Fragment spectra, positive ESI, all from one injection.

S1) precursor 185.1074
# dominant
185.107 [C12H13N2+ (precursor)] 168.081 [C12H10N+ loss of NH3]
# major
84.960
# minor
93.058 [C6H7N+•] 162.007 120.965
# trace
108.069 140.031 50.009
-> Tentatively N-Phenyl-1,4-benzenediamine, Nc1ccc(Nc2ccccc2)cc1 (C12H12N2, [M+H]+). Class: Benzene and substituted derivatives. Estimated probability 0.60. Elutes at 4.4 min.
Possible structures for C12H12N2 [M+H]+ (probability): N-Phenyl-1,4-benzenediamine, Nc1ccc(Nc2ccccc2)cc1, p=0.60 | 1-(4-methylidene-1H-quinolin-3-yl)ethenamine, C=C(N)C1=CNc2ccccc2C1=C, p=0.03 | not listed, p=0.37

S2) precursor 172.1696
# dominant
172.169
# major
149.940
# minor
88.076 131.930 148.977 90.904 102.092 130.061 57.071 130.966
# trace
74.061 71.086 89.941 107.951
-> The ion is C10H22NO+. A better scan would help confirm this. Elutes at 4.4 min.

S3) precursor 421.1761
# dominant
309.159 [C19H21N2O2+ loss of C5H4O3]
# major
160.112 [C11H14N+]
# minor
162.128 [C11H16N+] 146.060 [C9H8NO+] 307.814 190.123 [C12H16NO+]
# trace
174.055 94.066 106.066 188.109 76.951 125.979 76.955 104.050
-> Best ion formula, uncertain: C24H25N2O5+. Estimated probability 0.66. Elutes at 4.5 min.

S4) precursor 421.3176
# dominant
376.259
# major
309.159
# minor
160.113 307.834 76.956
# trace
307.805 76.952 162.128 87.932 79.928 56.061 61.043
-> Mass differences fit C2H7N to 376.259. Low-mass fragments fit 160.113 C11H14N+. No confident formula. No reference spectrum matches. Elutes at 4.6 min.

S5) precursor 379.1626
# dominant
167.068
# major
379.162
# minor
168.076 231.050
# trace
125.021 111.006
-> Formula candidates: C20H24N2NaO4+ 0.11. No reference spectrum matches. Elutes at 4.9 min.

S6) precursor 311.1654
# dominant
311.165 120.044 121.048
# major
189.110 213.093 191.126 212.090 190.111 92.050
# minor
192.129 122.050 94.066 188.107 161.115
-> Low-mass fragments fit 94.066 C6H8N+, 92.050 C6H6N+. No confident formula. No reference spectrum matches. Elutes at 4.9 min.

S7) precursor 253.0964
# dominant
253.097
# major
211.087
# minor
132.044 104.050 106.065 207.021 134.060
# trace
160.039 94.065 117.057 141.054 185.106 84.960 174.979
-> Mass differences fit C2H2O to 211.087. Low-mass fragments fit 106.065 C7H8N+, 104.050 C7H6N+, 94.065 C6H8N+. Formula candidates: C15H13N2O2+ 0.46. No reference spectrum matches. Elutes at 4.9 min.

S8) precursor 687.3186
# dominant
331.141 [C16H19N4O4+]
# major
167.068
# minor
379.165 [C22H23N2O4+] 168.076 [C7H10N3O2+] 231.051 [C10H7N4O3+]
# trace
617.857 551.948 142.112
-> Best ion formula, uncertain: C41H43N4O6+. Estimated probability 0.72. Elutes at 4.9 min.

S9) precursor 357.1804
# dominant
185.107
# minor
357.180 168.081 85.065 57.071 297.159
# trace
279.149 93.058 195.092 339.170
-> Formula candidates: C20H25N2O4+ 0.90. If right, neutral C20H24N2O4, [M+H]+. Assuming C20H25N2O4+: fragments: 297.159 C18H21N2O2+, 279.149 C18H19N2O+, 185.107 C12H13N2+, 168.081 C12H10N+, 85.065 C5H9O+, 57.071 C4H9+. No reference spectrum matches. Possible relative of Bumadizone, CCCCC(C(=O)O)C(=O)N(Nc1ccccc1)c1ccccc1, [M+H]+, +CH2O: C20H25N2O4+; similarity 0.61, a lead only. Elutes at 4.9 min.

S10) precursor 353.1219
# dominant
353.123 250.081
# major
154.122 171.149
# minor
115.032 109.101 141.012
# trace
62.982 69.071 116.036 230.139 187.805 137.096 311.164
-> Low-mass fragments fit 109.101 C8H13+. No confident formula. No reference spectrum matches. Elutes at 5.0 min.

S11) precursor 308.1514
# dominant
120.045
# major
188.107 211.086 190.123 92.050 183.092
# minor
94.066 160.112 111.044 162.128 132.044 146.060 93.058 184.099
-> Low-mass fragments fit 162.128 C11H16N+, 160.112 C11H14N+, 111.044 C6H7O2+, 94.066 C6H8N+, 92.050 C6H6N+. No confident formula. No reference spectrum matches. Elutes at 5.0 min.

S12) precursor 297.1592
# dominant
185.107 [C12H13N2+ loss of C6H8O2]
# major
57.071 [C4H9+] 85.065 [C5H9O+]
# minor
297.160 [C18H21N2O2+ (precursor)] 279.149 [C18H19N2O+ loss of H2O] 210.007 168.081 [C12H10N+ loss of C6H11NO2] 228.018 233.023
# trace
251.153 195.091 279.234 84.960 123.835
-> Best ion formula, uncertain: C18H21N2O2+. Estimated probability 0.57. Elutes at 5.0 min.

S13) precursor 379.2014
# dominant
309.160 [C19H21N2O2+ loss of C4H6O]
# major
160.112 [C11H14N+]
# minor
162.128 [C11H16N+] 167.068 188.107 [C12H14NO+ loss of C11H13NO2] 146.060 [C9H8NO+]
# trace
190.123 [C12H16NO+ loss of C11H11NO2] 104.050 379.203 [C23H27N2O3+ (precursor)] 106.065 94.066 120.044 132.044
-> Best ion formula, uncertain: C23H27N2O3+. Estimated probability 0.70. Elutes at 5.0 min.

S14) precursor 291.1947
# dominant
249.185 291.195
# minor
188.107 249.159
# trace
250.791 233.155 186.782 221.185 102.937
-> Mass differences fit C2H2O to 249.185. Formula candidates: C18H27O3+ 0.21. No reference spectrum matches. Elutes at 5.1 min.

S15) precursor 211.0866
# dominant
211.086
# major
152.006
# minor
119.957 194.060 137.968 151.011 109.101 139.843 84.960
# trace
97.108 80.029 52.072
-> Mass differences fit NH3 to 194.060. Low-mass fragments fit 109.101 C8H13+. No confident formula. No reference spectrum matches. Elutes at 5.1 min.

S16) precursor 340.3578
# dominant
155.143 [C10H19O+ loss of C12H27N]
# major
220.133 340.357 [C22H46NO+ (precursor)] 160.112
# minor
186.222 [C12H28N+ loss of C10H18O] 307.867 71.050 [C4H7O+] 76.968
# trace
274.961 64.054
-> Likely formula C22H46NO ([M]+, ion C22H46NO+). Estimated probability 0.71. Elutes at 5.4 min.
Possible structures for C22H46NO [M]+ (probability): CCCCCCCCCC[N+](C)(C)CCCC(=O)CCCCCC (in silico), p=0.10 | not listed, p=0.90

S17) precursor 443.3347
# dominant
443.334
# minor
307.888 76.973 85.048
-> The ion is C23H48NaO6+. Another ion of the same compound would help confirm this. Elutes at 6.1 min.

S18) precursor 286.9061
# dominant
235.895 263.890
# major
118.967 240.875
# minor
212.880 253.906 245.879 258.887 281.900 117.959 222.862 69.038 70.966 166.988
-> Reads as inorganic or metal-containing ion. Estimated probability 0.80. Elutes at 6.7 min.

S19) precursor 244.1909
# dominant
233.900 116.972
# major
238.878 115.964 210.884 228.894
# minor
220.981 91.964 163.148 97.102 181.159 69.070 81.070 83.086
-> Best ion formula, uncertain: C13H26NO3+. Some main peaks are unassigned, so the spectrum may be mixed. Elutes at 6.8 min.

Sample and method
Species: Homo sapiens
Mass spectrometer: Q Exactive
Run details: clinical group: rheumatoid arthritis; material: blood plasma; extract: methanol-water (1:1); treatment: anti-inflammatory diet; time: visit T2; method: C18 reverse phase, ESI positive, Q Exactive
Title: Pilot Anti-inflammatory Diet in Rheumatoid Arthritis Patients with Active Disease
